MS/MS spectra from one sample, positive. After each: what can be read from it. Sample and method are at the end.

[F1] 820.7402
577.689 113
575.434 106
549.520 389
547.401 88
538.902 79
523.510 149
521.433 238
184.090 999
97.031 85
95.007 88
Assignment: Tentative composition C51H98NO6+. A better scan would help confirm this. RT 47.2 min.

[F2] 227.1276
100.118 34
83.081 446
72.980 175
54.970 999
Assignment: Ion formula C12H19O4+; adduct and structure open. A better scan would help confirm this. Some main peaks are unassigned, so the spectrum may be mixed. RT 47.2 min.

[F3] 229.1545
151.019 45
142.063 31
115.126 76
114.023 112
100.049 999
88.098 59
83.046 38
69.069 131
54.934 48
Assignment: Tentative composition C11H21N2O3+. A better scan would help confirm this. Some main peaks are unassigned, so the spectrum may be mixed. RT 47.2 min.

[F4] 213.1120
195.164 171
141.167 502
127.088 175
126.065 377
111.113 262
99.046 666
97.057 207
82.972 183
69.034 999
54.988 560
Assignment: Tentative composition C11H17O4+. Some main peaks are unassigned, so the spectrum may be mixed. RT 47.2 min.

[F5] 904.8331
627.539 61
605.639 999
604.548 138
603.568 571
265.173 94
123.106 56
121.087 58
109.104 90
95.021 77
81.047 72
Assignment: Tentative composition C57H110NO6+. RT 47.2 min.

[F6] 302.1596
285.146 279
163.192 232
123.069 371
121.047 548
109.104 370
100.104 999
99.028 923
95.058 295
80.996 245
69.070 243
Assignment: Ion formula C14H24NO6+; adduct and structure open. A better scan would help confirm this. Some main peaks are unassigned, so the spectrum may be mixed. RT 47.2 min.

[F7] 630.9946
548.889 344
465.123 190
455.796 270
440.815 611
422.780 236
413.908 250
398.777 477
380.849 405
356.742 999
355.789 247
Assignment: Reads as inorganic or metal-containing ion. RT 47.2 min.

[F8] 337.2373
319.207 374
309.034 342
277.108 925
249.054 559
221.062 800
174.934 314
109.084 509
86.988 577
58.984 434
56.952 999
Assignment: Tentative composition C20H33O4+. Some main peaks are unassigned, so the spectrum may be mixed. RT 47.2 min.

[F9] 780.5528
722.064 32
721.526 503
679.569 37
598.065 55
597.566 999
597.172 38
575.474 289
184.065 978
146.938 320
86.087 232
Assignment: Tentatively the lipid PC 36:5 (C44H79NO8P, [M]+). RT 47.2 min.

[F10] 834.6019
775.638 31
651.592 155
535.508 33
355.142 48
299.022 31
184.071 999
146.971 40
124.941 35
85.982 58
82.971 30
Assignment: Tentative composition C48H85NO8P+. RT 47.3 min.

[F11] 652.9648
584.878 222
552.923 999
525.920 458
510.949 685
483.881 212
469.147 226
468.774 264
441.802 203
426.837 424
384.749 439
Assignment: Reads as inorganic or metal-containing ion. RT 47.3 min.

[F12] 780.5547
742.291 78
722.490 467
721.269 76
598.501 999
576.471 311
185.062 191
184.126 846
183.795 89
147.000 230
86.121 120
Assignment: Tentative composition C44H79NO8P+. RT 47.3 min.

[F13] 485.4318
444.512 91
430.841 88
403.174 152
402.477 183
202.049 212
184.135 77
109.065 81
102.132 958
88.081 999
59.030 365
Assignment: Tentative composition C28H57N2O4+. Another ion of the same compound would help confirm this. Some main peaks are unassigned, so the spectrum may be mixed. RT 47.3 min.

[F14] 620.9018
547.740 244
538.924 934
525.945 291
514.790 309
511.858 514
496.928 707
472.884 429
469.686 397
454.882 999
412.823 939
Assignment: Reads as inorganic or metal-containing ion. RT 47.3 min.

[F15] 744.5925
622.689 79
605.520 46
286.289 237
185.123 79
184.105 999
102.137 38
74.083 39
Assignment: Tentative composition C42H83NO7P+. A better scan would help confirm this. Some main peaks are unassigned, so the spectrum may be mixed. RT 47.3 min.

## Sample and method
Organism or sample type: Homo sapiens
Instrument: Orbitrap Eclipse
Preparation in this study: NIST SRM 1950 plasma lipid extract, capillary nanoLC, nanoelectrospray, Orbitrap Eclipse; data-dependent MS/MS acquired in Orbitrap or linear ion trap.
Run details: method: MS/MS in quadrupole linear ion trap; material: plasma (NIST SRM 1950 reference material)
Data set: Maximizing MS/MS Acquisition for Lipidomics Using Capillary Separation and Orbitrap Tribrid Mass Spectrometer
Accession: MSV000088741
